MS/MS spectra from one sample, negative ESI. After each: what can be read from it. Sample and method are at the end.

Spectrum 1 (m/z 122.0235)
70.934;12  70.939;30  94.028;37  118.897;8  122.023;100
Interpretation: Reads as inorganic or metal-containing ion. (p = 0.65). Retention 956 s. Energy setting: 21.5.

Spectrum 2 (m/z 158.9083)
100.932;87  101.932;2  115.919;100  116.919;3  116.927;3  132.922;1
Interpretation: Reads as inorganic or metal-containing ion. (p = 0.80) The spectrum may be mixed. Retention 916 s. Energy setting: 21.5.

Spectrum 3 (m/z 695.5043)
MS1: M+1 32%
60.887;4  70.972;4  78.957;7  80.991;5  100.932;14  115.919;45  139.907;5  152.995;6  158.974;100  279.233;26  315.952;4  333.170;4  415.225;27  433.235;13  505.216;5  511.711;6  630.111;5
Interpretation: Reads as inorganic or metal-containing ion. (p = 0.80). Retention 982 s. Energy setting: 21.5.

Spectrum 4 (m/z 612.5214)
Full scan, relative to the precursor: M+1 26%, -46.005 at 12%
62.947;5  71.018;14  71.022;8  80.931;4  107.101;5  292.161;5  566.515;100 [C35H68NO4-]
Interpretation: Best ion formula, uncertain: C36H70NO6-. (p = 0.86). Retention 919 s. Energy setting: 21.5.

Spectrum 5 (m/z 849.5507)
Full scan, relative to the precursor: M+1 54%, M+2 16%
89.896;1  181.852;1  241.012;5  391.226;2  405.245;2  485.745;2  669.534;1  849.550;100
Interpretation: Probably PI 35:1, C44H83O13P, as [M-H]-. Retention 902 s. Energy setting: 21.5.

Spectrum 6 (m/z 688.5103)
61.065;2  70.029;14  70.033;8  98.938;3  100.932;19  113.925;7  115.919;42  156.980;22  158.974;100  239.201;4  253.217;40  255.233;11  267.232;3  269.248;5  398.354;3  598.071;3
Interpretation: Reads as inorganic or metal-containing ion. (p = 0.80). Retention 859 s. Energy setting: 21.5.

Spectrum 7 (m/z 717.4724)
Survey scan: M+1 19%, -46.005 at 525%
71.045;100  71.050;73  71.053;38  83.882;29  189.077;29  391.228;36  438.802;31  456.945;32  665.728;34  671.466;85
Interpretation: Best ion formula, uncertain: C38H70O10P-. Much of the strong signal is not assigned to this ion. Retention 904 s. Energy setting: 21.5.

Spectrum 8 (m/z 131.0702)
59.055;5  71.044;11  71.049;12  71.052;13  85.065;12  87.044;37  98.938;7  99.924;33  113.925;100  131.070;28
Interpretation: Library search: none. No formula scored well. The spectrum may be mixed. Retention 937 s. Energy setting: 21.5.

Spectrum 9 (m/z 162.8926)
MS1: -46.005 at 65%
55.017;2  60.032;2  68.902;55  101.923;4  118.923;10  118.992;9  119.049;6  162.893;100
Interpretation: Reads as inorganic or metal-containing ion. (p = 0.80). Retention 958 s. Energy setting: 21.5.

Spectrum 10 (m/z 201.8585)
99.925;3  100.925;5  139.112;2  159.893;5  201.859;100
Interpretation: Reads as inorganic or metal-containing ion. (p = 0.80). Retention 947 s. Energy setting: 21.5.

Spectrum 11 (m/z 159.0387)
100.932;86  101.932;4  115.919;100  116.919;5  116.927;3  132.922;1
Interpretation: Reads as inorganic or metal-containing ion. (p = 0.80) The spectrum may be mixed. Retention 916 s. Energy setting: 21.5.

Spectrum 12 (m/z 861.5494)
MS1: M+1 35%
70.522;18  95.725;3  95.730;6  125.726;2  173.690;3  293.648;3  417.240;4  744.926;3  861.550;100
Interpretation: Ion formula C45H82O13P-; adduct and structure open. This scan alone may not settle the call. Retention 861 s. Energy setting: 21.5.

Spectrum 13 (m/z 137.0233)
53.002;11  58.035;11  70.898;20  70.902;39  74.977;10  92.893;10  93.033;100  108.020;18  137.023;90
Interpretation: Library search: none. No formula scored well. Neutral losses: CO2 to 93.033. The spectrum may be mixed. Retention 914 s. Energy setting: 21.5.

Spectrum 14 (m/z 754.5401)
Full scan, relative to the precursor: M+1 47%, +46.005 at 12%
52.933;1  70.024;13  83.119;2  111.854;1  269.792;1  277.217;19 [C18H29O2-]  279.201;3  279.233;100 [C18H31O2-]  279.265;2  295.264;33 [C19H35O2-]  297.281;5  301.883;2  474.295;2  476.277;2  492.310;8 [C24H47NO7P-]  754.540;49 [C42H77NO8P- (precursor)]
Interpretation: C42H77NO8P-; most likely C42H78NO8P as [M-H]-. No structure assigned. Likely class: Glycerophospholipids. (p = 0.98). Retention 969 s. Energy setting: 21.5.

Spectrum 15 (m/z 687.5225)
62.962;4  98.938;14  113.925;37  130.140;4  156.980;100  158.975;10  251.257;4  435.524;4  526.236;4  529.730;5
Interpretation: Reads as inorganic or metal-containing ion. (p = 0.80). Retention 856 s. Energy setting: 21.5.

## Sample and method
Sample origin: Solanum lycopersicum
MS platform: Thermo Q Exactive Plus Orbitrap
This injection: material: roots; method: C30 reversed phase, negative mode; extract: isopropanol/chloroform/methanol lipid extraction; treatment: control (no waterlogging); strain: Moneymaker; chromatography: Reversed phase; Thermo Accucore C30 (150 x 2.1mm,2.6um)
Data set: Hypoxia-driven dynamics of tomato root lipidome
